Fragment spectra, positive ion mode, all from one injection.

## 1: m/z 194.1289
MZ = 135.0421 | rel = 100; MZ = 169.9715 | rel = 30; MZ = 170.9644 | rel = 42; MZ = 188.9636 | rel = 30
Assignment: Tentative composition C10H16N3O+. Retention 157 s.

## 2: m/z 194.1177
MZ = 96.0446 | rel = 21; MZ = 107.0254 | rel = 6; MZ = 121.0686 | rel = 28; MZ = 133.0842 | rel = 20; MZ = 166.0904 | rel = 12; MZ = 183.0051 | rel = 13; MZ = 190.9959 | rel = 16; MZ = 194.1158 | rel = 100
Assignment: Tentative composition C11H16NO2+. Retention 169 s.

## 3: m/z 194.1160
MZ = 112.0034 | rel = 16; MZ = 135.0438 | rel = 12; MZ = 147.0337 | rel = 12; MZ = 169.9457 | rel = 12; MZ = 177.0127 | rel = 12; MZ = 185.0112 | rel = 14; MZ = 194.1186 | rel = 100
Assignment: Tentative composition C11H16NO2+. A better scan would help confirm this. Retention 304 s.

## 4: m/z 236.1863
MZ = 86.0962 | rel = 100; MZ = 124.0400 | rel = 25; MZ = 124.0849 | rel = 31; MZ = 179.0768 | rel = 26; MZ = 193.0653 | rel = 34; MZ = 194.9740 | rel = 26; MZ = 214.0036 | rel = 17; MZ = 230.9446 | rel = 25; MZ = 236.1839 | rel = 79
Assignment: Low-mass fragments fit 86.0962 C5H12N+. Retention 320 s.

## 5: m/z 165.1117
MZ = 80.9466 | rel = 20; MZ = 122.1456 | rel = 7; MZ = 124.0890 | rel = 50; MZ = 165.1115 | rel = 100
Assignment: Tentative composition C6H14N4Na+. A better scan would help confirm this. Retention 396 s.

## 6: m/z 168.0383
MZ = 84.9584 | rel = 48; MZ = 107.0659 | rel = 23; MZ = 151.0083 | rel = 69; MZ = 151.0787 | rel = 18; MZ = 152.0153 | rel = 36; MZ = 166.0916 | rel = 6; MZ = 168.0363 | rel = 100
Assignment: Tentative composition C4H7N3NaO3+. This ion alone may not settle the call. Retention 416 s.

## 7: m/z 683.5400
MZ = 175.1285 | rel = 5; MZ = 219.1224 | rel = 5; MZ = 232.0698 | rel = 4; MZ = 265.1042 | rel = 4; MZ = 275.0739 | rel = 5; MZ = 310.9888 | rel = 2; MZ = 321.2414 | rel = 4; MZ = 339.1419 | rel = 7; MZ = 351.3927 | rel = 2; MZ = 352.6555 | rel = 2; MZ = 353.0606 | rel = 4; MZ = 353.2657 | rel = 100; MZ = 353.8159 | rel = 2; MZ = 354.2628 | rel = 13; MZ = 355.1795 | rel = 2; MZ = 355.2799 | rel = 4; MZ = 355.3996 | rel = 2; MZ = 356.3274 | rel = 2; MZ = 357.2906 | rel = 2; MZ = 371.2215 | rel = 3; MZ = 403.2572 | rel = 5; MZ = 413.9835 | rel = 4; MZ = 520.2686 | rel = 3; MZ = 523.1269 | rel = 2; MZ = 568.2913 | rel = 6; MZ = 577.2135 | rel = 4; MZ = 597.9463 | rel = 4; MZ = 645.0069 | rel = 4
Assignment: Tentative composition C38H76NaO8+. A better scan would help confirm this. Estimated probability 0.88. Retention 429 s.
Assigned peaks: 219.1224 C10H19O5+ | 355.2799 C19H40NaO4+

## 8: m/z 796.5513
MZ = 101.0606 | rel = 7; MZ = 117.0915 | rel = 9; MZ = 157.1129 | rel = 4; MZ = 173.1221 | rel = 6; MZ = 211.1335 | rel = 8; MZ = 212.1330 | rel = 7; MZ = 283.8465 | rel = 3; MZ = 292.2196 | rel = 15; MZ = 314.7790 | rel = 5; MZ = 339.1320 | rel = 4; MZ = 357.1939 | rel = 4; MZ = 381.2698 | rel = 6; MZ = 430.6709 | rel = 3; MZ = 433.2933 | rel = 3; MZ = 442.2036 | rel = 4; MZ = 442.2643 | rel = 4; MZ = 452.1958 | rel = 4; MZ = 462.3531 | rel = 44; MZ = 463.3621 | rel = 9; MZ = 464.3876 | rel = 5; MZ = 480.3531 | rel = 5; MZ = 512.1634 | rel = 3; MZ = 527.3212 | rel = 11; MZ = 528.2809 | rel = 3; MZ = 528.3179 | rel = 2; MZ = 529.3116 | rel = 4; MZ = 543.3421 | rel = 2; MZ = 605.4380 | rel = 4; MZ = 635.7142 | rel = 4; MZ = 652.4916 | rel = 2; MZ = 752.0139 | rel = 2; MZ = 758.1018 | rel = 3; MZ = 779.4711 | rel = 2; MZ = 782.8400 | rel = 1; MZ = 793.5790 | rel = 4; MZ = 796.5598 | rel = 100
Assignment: Tentative composition C42H79NNaO11+. Estimated probability 0.58. Retention 467 s.
Possible structures for C42H79NO11 [M+Na]+ (probability): Rhizoleucinoside, CCCCCCCC(CC(=O)NC(CO)CC(C)C)OC(=O)CC(CCCCCCC)OC(=O)CC(CCCCCCC)OC1OC(C)C(O)C(O)C1O 39% | something else 61%
Assigned peaks: 101.0606 C5H9O2+ | 117.0915 C6H13O2+ | 211.1335 C12H19O3+ | 292.2196 C22H28+• | 442.2036 C19H33NNaO9+ | 442.2643 C19H40NO10+ | 462.3531 C26H49NNaO4+ | 463.3621 C25H51O7+ | 464.3876 C29H52O4+• | 480.3531 C24H50NO8+ | 528.2809 C24H43NNaO10+ | 605.4380 C34H62NaO7+ | 796.5598 C42H79NNaO11+ (precursor)

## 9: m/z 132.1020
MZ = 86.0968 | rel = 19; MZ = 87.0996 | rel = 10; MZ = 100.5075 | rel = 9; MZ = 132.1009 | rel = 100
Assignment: Ion formula C6H14NO2+; adduct and structure open. A better scan would help confirm this. Retention 487 s.

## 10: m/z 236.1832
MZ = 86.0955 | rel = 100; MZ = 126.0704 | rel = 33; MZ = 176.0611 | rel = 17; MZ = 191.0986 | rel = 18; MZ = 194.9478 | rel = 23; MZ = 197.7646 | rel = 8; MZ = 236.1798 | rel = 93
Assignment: Tentative composition C14H23N2O+. The selected precursor is its M+1 isotope peak. Estimated probability 0.74. Retention 489 s.

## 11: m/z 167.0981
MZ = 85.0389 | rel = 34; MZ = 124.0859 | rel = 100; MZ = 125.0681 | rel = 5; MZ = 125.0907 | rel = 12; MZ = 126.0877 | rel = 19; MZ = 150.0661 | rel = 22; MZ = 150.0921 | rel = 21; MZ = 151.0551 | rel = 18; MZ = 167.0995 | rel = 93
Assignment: Tentative composition C6H13N3NaO+. The selected precursor is its M+1 isotope peak. Retention 564 s.

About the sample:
MS platform: maXis
Run type: blank
Project: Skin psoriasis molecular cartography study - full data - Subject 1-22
